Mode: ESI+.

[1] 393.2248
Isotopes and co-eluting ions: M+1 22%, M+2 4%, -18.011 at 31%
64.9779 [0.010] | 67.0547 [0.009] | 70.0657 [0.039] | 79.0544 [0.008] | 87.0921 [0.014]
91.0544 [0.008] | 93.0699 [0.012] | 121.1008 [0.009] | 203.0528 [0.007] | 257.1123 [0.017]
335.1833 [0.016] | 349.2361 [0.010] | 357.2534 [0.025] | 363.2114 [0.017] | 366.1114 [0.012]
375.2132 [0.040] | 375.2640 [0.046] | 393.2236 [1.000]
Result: Precursor loses CO2 to 349.2361. Fragments with one fitting formula: 121.1008 C9H13+, 93.0699 C7H9+, 91.0544 C7H7+, 87.0921 C4H11N2+, 79.0544 C6H7+, 70.0657 C4H8N+, 67.0547 C5H7+. Often a marker: 91.0544 (benzyl or tropylium), 70.0657 (proline immonium); isomers are possible. It comes off at 6.2 min. Collision energy 40.

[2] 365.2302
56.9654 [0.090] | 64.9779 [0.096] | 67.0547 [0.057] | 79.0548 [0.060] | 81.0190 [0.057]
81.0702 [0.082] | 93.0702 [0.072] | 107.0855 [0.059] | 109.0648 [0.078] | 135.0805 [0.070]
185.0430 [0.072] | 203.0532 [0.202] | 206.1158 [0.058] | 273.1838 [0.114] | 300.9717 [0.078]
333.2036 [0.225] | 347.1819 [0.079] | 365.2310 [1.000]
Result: Ion formula probably C19H34NaO5+. This ion alone may not settle the call. The spectrum may be mixed. It comes off at 6.2 min. Collision energy 40.
Assigned peaks: 67.0547: C5H7+; 79.0548: C6H7+; 81.0190: CH5O4+; 81.0702: C6H9+; 93.0702: C7H9+; 107.0855: C8H11+; 109.0648: C7H9O+; 135.0805: C9H11O+; 185.0430: C6H10NaO5+; 273.1838: C16H26NaO2+; 333.2036: C18H30NaO4+; 365.2310: C19H34NaO5+ precursor

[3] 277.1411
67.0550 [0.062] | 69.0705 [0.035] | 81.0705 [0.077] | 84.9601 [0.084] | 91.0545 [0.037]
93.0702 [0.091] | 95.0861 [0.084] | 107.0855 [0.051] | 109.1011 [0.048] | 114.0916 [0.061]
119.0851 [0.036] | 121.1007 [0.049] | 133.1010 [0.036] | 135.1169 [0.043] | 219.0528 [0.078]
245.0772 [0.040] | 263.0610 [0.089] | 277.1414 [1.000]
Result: Likely formula C14H22O4 ([M+Na]+, ion C14H22NaO4+). The spectrum may be mixed. It comes off at 6.2 min. Collision energy 40.
Assigned peaks: 67.0550: C5H7+; 69.0705: C5H9+; 81.0705: C6H9+; 91.0545: C7H7+; 93.0702: C7H9+; 95.0861: C7H11+; 107.0855: C8H11+; 109.1011: C8H13+; 119.0851: C9H11+; 121.1007: C9H13+; 133.1010: C10H13+; 135.1169: C10H15+; 277.1414: C14H22NaO4+ precursor

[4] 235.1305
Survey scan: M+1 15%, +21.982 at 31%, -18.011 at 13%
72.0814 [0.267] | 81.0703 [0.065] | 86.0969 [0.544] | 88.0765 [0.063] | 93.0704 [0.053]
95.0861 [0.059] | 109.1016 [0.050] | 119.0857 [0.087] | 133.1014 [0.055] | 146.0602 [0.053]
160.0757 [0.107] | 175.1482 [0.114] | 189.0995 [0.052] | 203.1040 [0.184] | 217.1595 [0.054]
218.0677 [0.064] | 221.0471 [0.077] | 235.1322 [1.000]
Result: Precursor loses CH4O to 203.1040. Fragments with one fitting formula: 109.1016 C8H13+, 95.0861 C7H11+, 93.0704 C7H9+, 88.0765 C4H10NO+, 86.0969 C5H12N+, 81.0703 C6H9+, 72.0814 C4H10N+. Often a marker: 86.0969 (leucine or isoleucine immonium); isomers are possible. It comes off at 6.2 min. Collision energy 40.

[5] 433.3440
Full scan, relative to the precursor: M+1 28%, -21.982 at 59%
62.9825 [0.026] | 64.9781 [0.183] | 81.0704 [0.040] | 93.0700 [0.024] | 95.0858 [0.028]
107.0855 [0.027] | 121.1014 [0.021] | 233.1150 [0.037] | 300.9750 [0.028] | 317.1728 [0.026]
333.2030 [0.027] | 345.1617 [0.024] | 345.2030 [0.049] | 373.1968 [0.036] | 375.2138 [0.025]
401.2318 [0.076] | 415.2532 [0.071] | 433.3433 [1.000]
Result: Composition C29H46NaO+; not identified further. This ion alone may not settle the call. It comes off at 6.2 min. Collision energy 40.

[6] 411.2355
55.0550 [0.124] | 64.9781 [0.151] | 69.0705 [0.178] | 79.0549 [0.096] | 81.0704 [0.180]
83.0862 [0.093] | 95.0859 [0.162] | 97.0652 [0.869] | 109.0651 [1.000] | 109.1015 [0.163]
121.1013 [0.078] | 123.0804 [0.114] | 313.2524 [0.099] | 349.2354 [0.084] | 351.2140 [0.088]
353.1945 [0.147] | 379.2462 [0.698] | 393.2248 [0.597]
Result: Precursor loses H2O to 393.2248. Fragments with one fitting formula: 121.1013 C9H13+, 109.1015 C8H13+, 109.0651 C7H9O+, 97.0652 C6H9O+, 95.0859 C7H11+, 83.0862 C6H11+, 81.0704 C6H9+, 79.0549 C6H7+, 69.0705 C5H9+, 55.0550 C4H7+. The spectrum may be mixed. It comes off at 6.2 min. Collision energy 40.

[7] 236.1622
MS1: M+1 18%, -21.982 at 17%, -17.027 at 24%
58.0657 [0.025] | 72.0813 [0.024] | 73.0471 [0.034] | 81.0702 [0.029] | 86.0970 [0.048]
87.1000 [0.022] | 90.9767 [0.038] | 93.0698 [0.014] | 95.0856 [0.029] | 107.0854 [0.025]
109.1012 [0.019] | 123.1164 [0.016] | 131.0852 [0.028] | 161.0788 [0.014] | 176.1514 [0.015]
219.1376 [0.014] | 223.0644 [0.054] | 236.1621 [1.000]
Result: Fragments with one fitting formula: 123.1164 C9H15+, 109.1012 C8H13+, 95.0856 C7H11+, 86.0970 C5H12N+, 81.0702 C6H9+, 72.0813 C4H10N+, 58.0657 C3H8N+. Often a marker: 86.0970 (leucine or isoleucine immonium); isomers are possible. It comes off at 6.2 min. Collision energy 40.

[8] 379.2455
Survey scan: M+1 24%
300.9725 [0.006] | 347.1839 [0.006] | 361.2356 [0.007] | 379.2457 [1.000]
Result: Ion formula probably C20H36NaO5+. It comes off at 6.2 min. Collision energy 40.

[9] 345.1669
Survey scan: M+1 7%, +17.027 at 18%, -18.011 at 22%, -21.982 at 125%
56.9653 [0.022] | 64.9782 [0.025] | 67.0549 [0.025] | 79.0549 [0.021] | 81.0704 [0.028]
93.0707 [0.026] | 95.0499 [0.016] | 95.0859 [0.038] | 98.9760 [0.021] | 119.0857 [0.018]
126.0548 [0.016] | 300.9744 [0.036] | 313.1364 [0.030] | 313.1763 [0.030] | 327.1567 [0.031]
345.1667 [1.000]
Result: Ion formula probably C18H26NaO5+. It comes off at 6.2 min. Collision energy 40.
Assigned peaks: 67.0549: C5H7+; 79.0549: C6H7+; 81.0704: C6H9+; 93.0707: C7H9+; 95.0499: C6H7O+; 95.0859: C7H11+; 119.0857: C9H11+; 327.1567: C18H24NaO4+; 345.1667: C18H26NaO5+ precursor
Chance of each structure for C18H26O5 [M+Na]+: Zeranol, CC1CCCC(O)CCCCCc2cc(O)cc(O)c2C(=O)O1 0.29; other 0.71

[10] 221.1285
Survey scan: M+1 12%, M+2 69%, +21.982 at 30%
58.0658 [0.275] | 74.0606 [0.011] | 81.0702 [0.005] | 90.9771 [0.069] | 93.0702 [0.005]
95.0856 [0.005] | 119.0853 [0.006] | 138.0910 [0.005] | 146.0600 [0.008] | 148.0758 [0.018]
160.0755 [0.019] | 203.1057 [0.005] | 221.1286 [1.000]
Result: Tentatively O=c1cccc2n1CC1CC2CN(CO)C1 (C12H16N2O2, [M+H]+). It comes off at 6.2 min. Collision energy 40.
Assigned peaks: 58.0658: C3H8N+; 74.0606: C3H8NO+; 148.0758: C9H10NO+; 160.0755: C10H10NO+; 221.1286: C12H17N2O2+ precursor
Chance of each structure for C12H16N2O2 [M+H]+: O=c1cccc2n1CC1CC2CN(CO)C1 0.52; CN1CC2CC(C1)C(O)n1c2cccc1=O 0.06; other 0.42

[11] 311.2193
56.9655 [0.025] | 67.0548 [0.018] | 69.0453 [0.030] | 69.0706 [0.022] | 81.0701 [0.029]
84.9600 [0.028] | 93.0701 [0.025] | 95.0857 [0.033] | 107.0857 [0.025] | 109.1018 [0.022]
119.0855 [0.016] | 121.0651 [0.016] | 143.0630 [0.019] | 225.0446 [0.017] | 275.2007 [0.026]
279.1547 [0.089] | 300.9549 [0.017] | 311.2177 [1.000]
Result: Fragments with one fitting formula: 109.1018 C8H13+, 107.0857 C8H11+, 95.0857 C7H11+, 93.0701 C7H9+, 81.0701 C6H9+, 69.0706 C5H9+, 69.0453 C3H5N2+, 67.0548 C5H7+. The spectrum may be mixed. It comes off at 6.2 min. Collision energy 40.

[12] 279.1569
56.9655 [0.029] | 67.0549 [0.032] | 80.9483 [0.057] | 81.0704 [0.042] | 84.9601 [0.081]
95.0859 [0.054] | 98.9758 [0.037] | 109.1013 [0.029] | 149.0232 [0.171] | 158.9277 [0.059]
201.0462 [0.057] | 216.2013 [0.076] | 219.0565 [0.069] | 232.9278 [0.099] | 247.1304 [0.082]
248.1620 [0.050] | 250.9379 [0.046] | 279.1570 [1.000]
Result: Ion formula probably C14H24NaO4+. The spectrum may be mixed. It comes off at 6.2 min. Collision energy 40.

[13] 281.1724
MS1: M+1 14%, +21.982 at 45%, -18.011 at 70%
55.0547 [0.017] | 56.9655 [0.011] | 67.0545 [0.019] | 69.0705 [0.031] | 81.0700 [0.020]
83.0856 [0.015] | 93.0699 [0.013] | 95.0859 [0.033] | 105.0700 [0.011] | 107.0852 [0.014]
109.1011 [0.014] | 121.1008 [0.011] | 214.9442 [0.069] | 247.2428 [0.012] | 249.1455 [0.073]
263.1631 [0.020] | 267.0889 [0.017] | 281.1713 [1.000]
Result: Precursor loses H2O to 263.1631. Fragments with one fitting formula: 121.1008 C9H13+, 109.1011 C8H13+, 107.0852 C8H11+, 95.0859 C7H11+, 83.0856 C6H11+, 81.0700 C6H9+, 69.0705 C5H9+, 67.0545 C5H7+, 55.0547 C4H7+. It comes off at 6.2 min. Collision energy 40.

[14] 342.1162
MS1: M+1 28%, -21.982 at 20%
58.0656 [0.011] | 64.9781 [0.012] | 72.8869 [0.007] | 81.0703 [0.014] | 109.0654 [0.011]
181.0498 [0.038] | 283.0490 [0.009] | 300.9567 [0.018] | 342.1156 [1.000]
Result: Fragments with one fitting formula: 109.0654 C7H9O+, 81.0703 C6H9+, 58.0656 C3H8N+. It comes off at 6.2 min. Collision energy 40.

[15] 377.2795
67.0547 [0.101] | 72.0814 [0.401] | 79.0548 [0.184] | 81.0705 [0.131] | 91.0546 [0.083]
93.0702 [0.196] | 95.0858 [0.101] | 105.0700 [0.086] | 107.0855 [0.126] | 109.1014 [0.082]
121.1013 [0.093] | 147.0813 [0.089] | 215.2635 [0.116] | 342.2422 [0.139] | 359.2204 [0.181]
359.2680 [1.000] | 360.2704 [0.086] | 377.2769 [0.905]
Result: Ion formula probably C22H37N2O3+. The spectrum may be mixed. It comes off at 6.2 min. Collision energy 40.
Assigned peaks: 67.0547: C5H7+; 72.0814: C4H10N+; 79.0548: C6H7+; 81.0705: C6H9+; 91.0546: C7H7+; 93.0702: C7H9+; 95.0858: C7H11+; 105.0700: C8H9+; 107.0855: C8H11+; 109.1014: C8H13+; 121.1013: C9H13+; 147.0813: C10H11O+; 342.2422: C22H32NO2+; 377.2769: C22H37N2O3+ precursor
Chance of each structure for C22H36N2O3 [M+H]+: CC(=NO)C1CCC2C3CCC4CC(=NO)CCC4(C)C3C(C)(O)CC12C 0.34; other 0.66

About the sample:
Source: Triticum aestivum
Acquired on: Thermo Q Exactive HF-X Orbitrap
Extract: 80% methanol
Method: positive polarity, C18
Material: grain
Strain: Zhengmai 7698
Sample metadata: sample source: wheat grains; chromatography: Reversed phase; Thermo Hypersil GOLD C18 (100 x 2.1mm, 1.9um)
Title: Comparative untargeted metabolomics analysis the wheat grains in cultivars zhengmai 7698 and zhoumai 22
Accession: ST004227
